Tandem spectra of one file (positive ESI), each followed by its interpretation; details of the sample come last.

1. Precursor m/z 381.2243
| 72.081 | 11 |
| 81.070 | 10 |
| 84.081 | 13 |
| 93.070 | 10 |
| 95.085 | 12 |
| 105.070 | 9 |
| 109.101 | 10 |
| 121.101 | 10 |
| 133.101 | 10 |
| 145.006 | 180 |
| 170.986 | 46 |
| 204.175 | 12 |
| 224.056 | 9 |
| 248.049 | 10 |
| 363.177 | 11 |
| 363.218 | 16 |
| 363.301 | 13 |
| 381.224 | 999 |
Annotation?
Best ion formula, uncertain: C19H34NaO6+. Another ion of the same compound would help confirm this. Retention time: 250 s.

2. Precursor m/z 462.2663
| 81.070 | 108 | = C6H9+
| 95.085 | 108 | = C7H11+
| 107.085 | 132 | = C8H11+
| 119.086 | 110 | = C9H11+
| 126.022 | 999 | = C2H8NO3S+
| 145.101 | 113 | = C11H13+
| 159.117 | 177 | = C12H15+
| 185.133 | 107 | = C14H17+
| 199.148 | 225 | = C15H19+
| 208.064 | 229 | = C7H14NO4S+
| 209.132 | 394 | = C16H17+
| 213.164 | 206 | = C16H21+
| 227.143 | 382 | = C16H19O+
| 227.178 | 145 |
| 241.194 | 113 | = C18H25+
| 319.242 | 445 | = C24H31+
| 337.252 | 814 | = C24H33O+
| 462.266 | 647 | = C26H40NO4S+ precursor
What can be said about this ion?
Best ion formula, uncertain: C26H40NO4S+. Confidence 0.64. Retention time: 249 s.

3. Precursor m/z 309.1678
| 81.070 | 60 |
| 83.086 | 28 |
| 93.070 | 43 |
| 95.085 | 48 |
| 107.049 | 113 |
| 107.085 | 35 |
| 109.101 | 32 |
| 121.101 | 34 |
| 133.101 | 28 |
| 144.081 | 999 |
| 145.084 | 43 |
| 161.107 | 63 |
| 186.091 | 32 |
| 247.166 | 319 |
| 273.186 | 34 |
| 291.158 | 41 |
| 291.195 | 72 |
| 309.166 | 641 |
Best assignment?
Ion C15H26NaO5+, likely [M+Na]+ of C15H26O5; structure open. Retention time: 252 s.

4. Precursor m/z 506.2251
| 107.085 | 48 | = C8H11+
| 119.086 | 58 | = C9H11+
| 146.057 | 58 | = C7H9NNaO+
| 147.065 | 47 | = C6H11O4+
| 147.117 | 42 | = C11H15+
| 202.084 | 528 | = C10H13NNaO2+
| 216.063 | 186 | = C10H11NNaO3+
| 217.070 | 70 | = C9H13O6+
| 313.151 | 428 | = C16H22N2NaO3+
| 325.150 | 48 |
| 337.151 | 113 | = C18H22N2NaO3+
| 354.248 | 40 |
| 355.253 | 42 |
| 371.257 | 126 |
| 372.262 | 208 |
| 373.264 | 69 |
| 381.143 | 74 |
| 506.225 | 999 | = C26H33N3NaO6+ precursor
Annotation?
Ion C26H33N3NaO6+, likely [M+Na]+ of C26H33N3O6; structure open. Confidence 0.85. Retention time: 251 s.

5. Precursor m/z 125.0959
| 55.018 | 87 | = C3H3O+ (C5H10 lost)
| 55.055 | 506 | = C4H7+ (C4H6O lost)
| 56.965 | 53 |
| 67.054 | 88 | = C5H7+ (C3H6O lost)
| 69.034 | 52 | = C4H5O+ (C4H8 lost)
| 69.070 | 124 | = C5H9+ (C3H4O lost)
| 71.952 | 53 |
| 79.054 | 146 | = C6H7+ (C2H6O lost)
| 81.070 | 250 | = C6H9+ (C2H4O lost)
| 83.049 | 92 | = C5H7O+ (C3H6 lost)
| 83.086 | 68 | = C6H11+ (C2H2O lost)
| 84.960 | 999 |
| 91.054 | 33 |
| 97.101 | 203 | = C7H13+ (CO lost)
| 102.970 | 182 |
| 107.085 | 142 | = C8H11+ (H2O lost)
| 120.981 | 55 |
| 125.096 | 779 | = C8H13O+ precursor
Which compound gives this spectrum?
Ion C8H13O+, likely [M+H]+ of C8H12O; structure open. Confidence 0.75. Retention time: 248 s.
Ranked candidates for C8H12O [M+H]+: 3,5-Dimethyl-2-cyclohexen-1-one, CC1=CC(=O)CC(C)C1 (0.04); 3,4-dimethylcyclohex-2-en-1-one, CC1=CC(=O)CCC1C (0.04); 2,5-dimethylcyclohex-2-en-1-one, CC1=CCC(C)CC1=O (0.04); none of these (0.88)

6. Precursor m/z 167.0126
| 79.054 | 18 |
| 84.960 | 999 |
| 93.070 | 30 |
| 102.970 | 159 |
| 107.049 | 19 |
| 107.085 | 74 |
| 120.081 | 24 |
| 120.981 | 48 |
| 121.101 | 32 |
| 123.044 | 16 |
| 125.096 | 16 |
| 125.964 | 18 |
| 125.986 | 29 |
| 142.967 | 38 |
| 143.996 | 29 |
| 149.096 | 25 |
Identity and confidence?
Reads as inorganic or metal-containing ion. Confidence 0.80. Retention time: 247 s.

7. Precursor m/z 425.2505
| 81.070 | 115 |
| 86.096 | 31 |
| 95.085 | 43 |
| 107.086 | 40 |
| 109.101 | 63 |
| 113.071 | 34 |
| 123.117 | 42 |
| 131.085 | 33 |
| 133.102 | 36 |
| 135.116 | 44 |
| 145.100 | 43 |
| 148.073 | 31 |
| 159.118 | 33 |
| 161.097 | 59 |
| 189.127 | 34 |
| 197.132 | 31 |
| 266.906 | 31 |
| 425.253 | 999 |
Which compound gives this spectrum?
Low-mass fragments fit 145.100 C11H13+, 135.116 C10H15+, 133.102 C10H13+, 131.085 C10H11+, 123.117 C9H15+, 113.071 C5H9N2O+, 109.101 C8H13+, 107.086 C8H11+, 95.085 C7H11+, 86.096 C5H12N+, 81.070 C6H9+. Often a marker: 86.096 (leucine or isoleucine immonium); isomers are possible. No confident formula. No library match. Retention time: 247 s.

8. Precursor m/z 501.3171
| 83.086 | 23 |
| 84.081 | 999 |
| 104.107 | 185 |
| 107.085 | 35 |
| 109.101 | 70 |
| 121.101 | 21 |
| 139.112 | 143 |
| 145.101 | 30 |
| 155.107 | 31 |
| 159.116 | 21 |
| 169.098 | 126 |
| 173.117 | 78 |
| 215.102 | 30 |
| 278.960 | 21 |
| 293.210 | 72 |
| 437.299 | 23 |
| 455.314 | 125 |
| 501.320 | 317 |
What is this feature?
Formula candidates: C25H45N2O8+ (score 0.71, explains 88%); C26H49N2O3S2+ (score 0.25, explains 94%). Top candidate: [M+H]+ of C25H44N2O8. Assuming C25H45N2O8+: fragment formulas: 293.210 C18H29O3+, 173.117 C9H17O3+, 169.098 C8H13N2O2+, 139.112 C9H15O+, 109.101 C8H13+, 104.107 C5H14NO+, 84.081 C5H10N+. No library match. Retention time: 250 s.

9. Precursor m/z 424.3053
| 95.085 | 36 |
| 119.085 | 27 |
| 121.101 | 27 |
| 133.101 | 29 |
| 145.101 | 29 |
| 157.101 | 26 |
| 159.117 | 38 |
| 171.116 | 28 |
| 173.132 | 34 |
| 211.148 | 32 |
| 229.158 | 27 |
| 300.182 | 26 |
| 335.237 | 143 | = C24H31O+ (H11NO4 lost)
| 353.247 | 361 | = C24H33O2+ (H9NO3 lost)
| 354.251 | 39 |
| 371.258 | 999 | = C24H35O3+ (2 H2O + NH3 lost)
| 372.261 | 109 |
| 424.310 | 50 | = C24H42NO5+ precursor
Which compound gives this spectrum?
[M+NH4]+ of C24H38O5; probably 3-Dehydrocholic acid, CC(CCC(=O)O)C1CCC2C3C(O)CC4CC(=O)CCC4(C)C3CC(O)C12C or a near isomer. Likely class: Steroids and steroid derivatives. Confidence 0.88. Retention time: 253 s.
Ranked candidates for C24H38O5 [M+NH4]+: 3-Dehydrocholic acid, CC(CCC(=O)O)C1CCC2C3C(O)CC4CC(=O)CCC4(C)C3CC(O)C12C (0.39); none of these (0.61)

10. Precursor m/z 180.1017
| 56.965 | 201 |
| 81.070 | 33 | = C6H9+ (C4H5NO2 lost)
| 93.070 | 37 | = C7H9+ (C3H5NO2 lost)
| 95.085 | 35 | = C7H11+ (C3H3NO2 lost)
| 97.991 | 80 |
| 107.085 | 23 | = C8H11+ (C2H3NO2 lost)
| 110.096 | 31 | = C7H12N+ (C3H2O2 lost)
| 116.002 | 52 |
| 116.972 | 26 |
| 119.086 | 37 | = C9H11+ (CH3NO2 lost)
| 120.081 | 133 | = C8H10N+ (C2H4O2 lost)
| 121.089 | 98 | = C8H11N+•
| 121.101 | 32 | = C9H13+ (CHNO2 lost)
| 136.112 | 45 | = C9H14N+ (CO2 lost)
| 138.091 | 159 | = C8H12NO+ (C2H2O lost)
| 161.133 | 44 |
| 162.091 | 61 | = C10H12NO+ (H2O lost)
| 180.102 | 999 | = C10H14NO2+ precursor
What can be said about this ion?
Ion formula C10H14NO2+; adduct and structure open. Confidence 0.99. Retention time: 249 s.

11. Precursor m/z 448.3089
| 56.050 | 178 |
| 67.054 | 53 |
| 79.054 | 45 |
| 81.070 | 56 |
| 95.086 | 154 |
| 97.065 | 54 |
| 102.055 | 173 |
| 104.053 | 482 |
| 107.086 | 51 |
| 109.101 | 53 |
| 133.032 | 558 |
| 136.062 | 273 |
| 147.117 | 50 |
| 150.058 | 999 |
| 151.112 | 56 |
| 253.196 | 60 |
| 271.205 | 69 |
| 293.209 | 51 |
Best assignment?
Low-mass fragments fit 151.112 C10H15O+, 147.117 C11H15+, 136.062 C5H6N5+, 109.101 C8H13+, 107.086 C8H11+, 102.055 C4H8NO2+, 97.065 C6H9O+, 95.086 C7H11+, 81.070 C6H9+, 67.054 C5H7+, 56.050 C3H6N+. Often a marker: 136.062 (protonated adenine); isomers are possible. Formula candidates: C23H46NO5S+ (score 0.38, explains 82%). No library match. Retention time: 252 s.

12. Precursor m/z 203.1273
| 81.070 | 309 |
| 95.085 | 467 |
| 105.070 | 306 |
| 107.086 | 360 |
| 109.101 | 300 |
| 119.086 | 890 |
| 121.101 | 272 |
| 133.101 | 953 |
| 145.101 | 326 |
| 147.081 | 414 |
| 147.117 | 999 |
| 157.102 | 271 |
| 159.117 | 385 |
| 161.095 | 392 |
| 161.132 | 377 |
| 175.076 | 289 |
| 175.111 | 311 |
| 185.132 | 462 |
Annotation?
Ion C10H19O4+, likely [M+H]+ of C10H18O4; structure open. Retention time: 248 s.

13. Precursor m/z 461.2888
| 81.070 | 225 | = C6H9+
| 107.085 | 288 | = C8H11+
| 126.022 | 999 |
| 133.101 | 228 | = C10H13+
| 145.101 | 215 | = C11H13+
| 147.117 | 209 | = C11H15+
| 159.117 | 383 | = C12H15+
| 185.133 | 268 | = C14H17+
| 199.148 | 349 | = C15H19+
| 208.063 | 255 |
| 209.132 | 464 | = C16H17+
| 213.164 | 258 | = C16H21+
| 227.143 | 495 | = C16H19O+
| 269.189 | 237 | = C19H25O+
| 287.201 | 275 | = C19H27O2+
| 319.242 | 556 | = C24H31+
| 337.252 | 723 | = C24H33O+
| 461.292 | 284 | = C27H41O6+ precursor
Best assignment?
Ion formula C27H41O6+; adduct and structure open. Likely class: Steroids and steroid derivatives. This scan alone may not settle the call. Confidence 0.97. Retention time: 247 s.

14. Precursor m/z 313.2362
| 55.055 | 335 | = C4H7+
| 67.055 | 857 | = C5H7+
| 69.070 | 579 | = C5H9+
| 79.054 | 392 | = C6H7+
| 81.070 | 928 | = C6H9+
| 83.085 | 342 | = C6H11+
| 93.070 | 747 | = C7H9+
| 95.086 | 628 | = C7H11+
| 97.101 | 378 | = C7H13+
| 107.085 | 679 | = C8H11+
| 109.101 | 698 | = C8H13+
| 121.101 | 880 | = C9H13+
| 125.096 | 398 | = C8H13O+
| 133.101 | 330 | = C10H13+
| 135.117 | 821 | = C10H15+
| 147.117 | 490 | = C11H15+
| 277.216 | 999 | = C18H29O2+ (2 H2O lost)
| 295.227 | 410 | = C18H31O3+ (H2O lost)
Which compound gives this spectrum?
A weak lead: FA 18:1;O3, C18H34O5, [M+H-H2O]+. Confidence 0.50. Retention time: 251 s.

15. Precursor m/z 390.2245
| 81.070 | 33 | = C6H9+
| 95.086 | 72 | = C7H11+
| 107.085 | 33 | = C8H11+
| 119.086 | 46 | = C9H11+
| 121.101 | 26 | = C9H13+
| 145.100 | 32 |
| 147.117 | 29 | = C11H15+
| 157.101 | 26 | = C12H13+
| 159.118 | 42 |
| 183.116 | 29 | = C14H15+
| 201.129 | 27 |
| 353.247 | 95 |
| 354.250 | 26 |
| 371.259 | 84 |
| 372.216 | 353 | = C20H31NNaO4+ (H2O lost)
| 372.259 | 52 |
| 373.208 | 42 |
| 390.225 | 999 | = C20H33NNaO5+ precursor
What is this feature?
Best ion formula, uncertain: C20H33NNaO5+. Confidence 0.51. Retention time: 250 s.

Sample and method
Sample origin: Mus musculus
MS platform: Q Exactive
Time: surgery
Method: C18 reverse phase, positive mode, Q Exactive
Material: stool
Treatment: BBS (control)
Extract: methanol-water (1:1)
Strain: C57BL/6N
Sleep: sleep deprivation
Latitude and longitude as deposited: 42.06 N, 87.67 W
Data set: ONR Primary - Stool
